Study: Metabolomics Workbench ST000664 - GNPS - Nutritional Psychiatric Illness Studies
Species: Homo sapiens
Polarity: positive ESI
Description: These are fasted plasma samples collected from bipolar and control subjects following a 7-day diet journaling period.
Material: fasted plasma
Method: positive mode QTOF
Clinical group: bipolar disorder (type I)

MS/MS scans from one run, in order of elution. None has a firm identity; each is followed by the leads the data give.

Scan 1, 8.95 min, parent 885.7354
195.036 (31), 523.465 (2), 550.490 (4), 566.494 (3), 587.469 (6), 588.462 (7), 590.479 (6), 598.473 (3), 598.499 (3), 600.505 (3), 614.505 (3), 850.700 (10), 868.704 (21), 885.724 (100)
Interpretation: Ion formula C55H98NO7+; adduct and structure open. What was isolated is the M+1 isotope of that ion.

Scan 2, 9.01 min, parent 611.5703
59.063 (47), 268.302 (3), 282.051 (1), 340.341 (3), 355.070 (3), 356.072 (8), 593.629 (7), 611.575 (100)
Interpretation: Ion formula probably C37H75N2O4+. This ion alone may not settle the call.

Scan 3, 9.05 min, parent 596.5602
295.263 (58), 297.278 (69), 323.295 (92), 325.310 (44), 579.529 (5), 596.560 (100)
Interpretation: Ion C37H74NO4+, likely [M+NH4]+ of C37H70O4; structure open. Likely class: Fatty Acyls.
Structure candidates for C37H70O4 [M+NH4]+, most likely first: 1-hexadecanoyloxypropan-2-yl (Z)-octadec-9-enoate, CCCCCCCCC=CCCCCCCCC(=O)OC(C)COC(=O)CCCCCCCCCCCCCCC, p=16%; [(2S)-2-hexadecanoyloxypropyl] (E)-octadec-9-enoate, CCCCCCCCC=CCCCCCCCC(=O)OCC(C)OC(=O)CCCCCCCCCCCCCCC, p=4%; other, p=80%
Peaks: 596.560 precursor; 325.310 C21H41O2+; 323.295 C21H39O2+; 297.278 C19H37O2+; 295.263 C19H35O2+

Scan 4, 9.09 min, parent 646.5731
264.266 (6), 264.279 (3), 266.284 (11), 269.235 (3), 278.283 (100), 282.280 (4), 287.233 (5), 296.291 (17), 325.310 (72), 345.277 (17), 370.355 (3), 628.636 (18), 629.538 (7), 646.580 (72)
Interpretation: A weak lead: Cer 39:1;O3, C39H77NO4, [M+Na]+.
Peaks: 646.580 precursor; 325.310 C21H41O2+; 287.233 C18H32NaO+; 266.284 C18H36N+; 264.266 C16H35NNa+

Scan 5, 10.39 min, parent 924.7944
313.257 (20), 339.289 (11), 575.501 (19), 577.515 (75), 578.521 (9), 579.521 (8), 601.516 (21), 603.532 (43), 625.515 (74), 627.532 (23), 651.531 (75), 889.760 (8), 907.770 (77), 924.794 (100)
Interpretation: Ion formula probably C59H104NO6+. What was isolated is the M+2 isotope of that ion.

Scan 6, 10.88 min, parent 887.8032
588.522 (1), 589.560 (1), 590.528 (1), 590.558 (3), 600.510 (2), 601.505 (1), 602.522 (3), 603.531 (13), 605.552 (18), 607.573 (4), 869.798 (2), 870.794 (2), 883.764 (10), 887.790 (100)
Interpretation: Ion formula probably C57H107O6+. This ion alone may not settle the call.

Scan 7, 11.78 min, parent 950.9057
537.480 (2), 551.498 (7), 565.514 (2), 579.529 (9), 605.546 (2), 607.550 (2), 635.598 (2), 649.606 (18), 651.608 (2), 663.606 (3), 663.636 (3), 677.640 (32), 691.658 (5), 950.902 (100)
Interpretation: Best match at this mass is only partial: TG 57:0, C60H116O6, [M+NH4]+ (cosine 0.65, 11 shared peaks). No formula scored well.

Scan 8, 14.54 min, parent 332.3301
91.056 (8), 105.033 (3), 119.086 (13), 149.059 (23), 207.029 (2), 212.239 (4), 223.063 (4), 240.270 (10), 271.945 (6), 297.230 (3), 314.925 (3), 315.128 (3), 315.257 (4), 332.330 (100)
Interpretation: Ion formula probably C23H42N+. The call may need more than this one scan.

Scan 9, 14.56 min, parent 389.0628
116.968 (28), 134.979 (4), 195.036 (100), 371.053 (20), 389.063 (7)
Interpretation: Possibly a dimer of the ion at 195.036. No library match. No formula scored well. Precursor loses H2O to 371.053.

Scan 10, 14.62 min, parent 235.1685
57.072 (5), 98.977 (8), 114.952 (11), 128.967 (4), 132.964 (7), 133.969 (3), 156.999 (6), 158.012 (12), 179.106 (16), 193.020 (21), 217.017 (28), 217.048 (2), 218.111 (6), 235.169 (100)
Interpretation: Ion C15H23O2+, likely [M+H]+ of C15H22O2; structure open.

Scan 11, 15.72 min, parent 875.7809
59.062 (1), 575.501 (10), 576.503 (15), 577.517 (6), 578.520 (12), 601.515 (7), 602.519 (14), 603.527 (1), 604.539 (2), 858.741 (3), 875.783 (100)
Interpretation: Ion formula probably C55H104NO6+. What was isolated is the M+1 isotope of that ion.

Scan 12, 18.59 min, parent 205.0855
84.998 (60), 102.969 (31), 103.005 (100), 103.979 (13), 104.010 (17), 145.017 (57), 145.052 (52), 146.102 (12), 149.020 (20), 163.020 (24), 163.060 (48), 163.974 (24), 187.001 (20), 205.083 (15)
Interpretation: Probably not a sample metabolite as such: calcium adduct ion, CaC6H17N2O3+.
